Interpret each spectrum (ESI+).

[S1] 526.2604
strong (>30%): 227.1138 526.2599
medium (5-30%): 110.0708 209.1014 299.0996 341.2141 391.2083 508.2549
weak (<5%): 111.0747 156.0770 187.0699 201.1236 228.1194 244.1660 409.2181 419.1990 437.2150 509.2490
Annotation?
[M+H]+ of C22H35N7O8; a weak lead is CC(C)CC(NC(=O)CNC(=O)C(N)CCC(=O)O)C(=O)NC(Cc1cnc[nH]1)C(=O)NC(C)C(=O)O or something close to it. Likely class: Polypeptides. Estimated probability 0.52. It comes off at 54 s.
Peak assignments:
526.2599 = C22H36N7O8+ precursor
508.2549 = C22H34N7O7+ (loss of H2O)
437.2150 = C19H29N6O6+ (loss of C3H7NO2)
409.2181 = C18H29N6O5+
299.0996 = C11H15N4O6+
244.1660 = C11H22N3O3+
201.1236 = C9H17N2O3+
187.0699 = C7H11N2O4+
156.0770 = C6H10N3O2+
110.0708 = C5H8N3+
Chance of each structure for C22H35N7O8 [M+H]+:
CC(C)CC(NC(=O)CNC(=O)C(N)CCC(=O)O)C(=O)NC(Cc1cnc[nH]1)C(=O)NC(C)C(=O)O, p=24%
CCC(C)C(NC(=O)CNC(=O)C(N)CCC(=O)O)C(=O)NC(Cc1cnc[nH]1)C(=O)NC(C)C(=O)O (in silico), p=3%
none of these, p=73%

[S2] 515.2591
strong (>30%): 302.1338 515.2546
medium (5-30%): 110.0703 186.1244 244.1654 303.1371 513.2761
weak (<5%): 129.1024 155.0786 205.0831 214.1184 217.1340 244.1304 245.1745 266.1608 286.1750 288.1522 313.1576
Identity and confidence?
Not annotated. It comes off at 63 s.

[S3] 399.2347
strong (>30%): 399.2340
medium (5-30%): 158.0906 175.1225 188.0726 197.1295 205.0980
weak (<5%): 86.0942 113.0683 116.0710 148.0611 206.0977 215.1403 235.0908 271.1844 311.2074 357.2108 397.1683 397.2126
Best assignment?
Ion formula probably C17H31N6O5+. This spectrum alone may not be enough to confirm it. Estimated probability 0.61. It comes off at 69 s.
Peak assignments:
399.2340 = C17H31N6O5+ precursor
357.2108 = C16H29N4O5+ (loss of CH2N2)
311.2074 = C15H27N4O3+ (loss of C2H4N2O2)
271.1844 = C11H23N6O2+
205.0980 = C11H13N2O2+
197.1295 = C10H17N2O2+
175.1225 = C11H15N2+
116.0710 = C5H10NO2+

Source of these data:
Species: Staphylococcus epidermidis
Mass spectrometer: maXis
Preparation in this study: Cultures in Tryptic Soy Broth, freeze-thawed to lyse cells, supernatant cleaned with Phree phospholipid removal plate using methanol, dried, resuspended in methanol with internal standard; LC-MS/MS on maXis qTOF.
Medium: Tryptic Soy Broth
Material: bacterial culture supernatant extract
Setting: healthy human skin isolate
Extract: methanol
Title: Staphylococcus healthy skin isolates
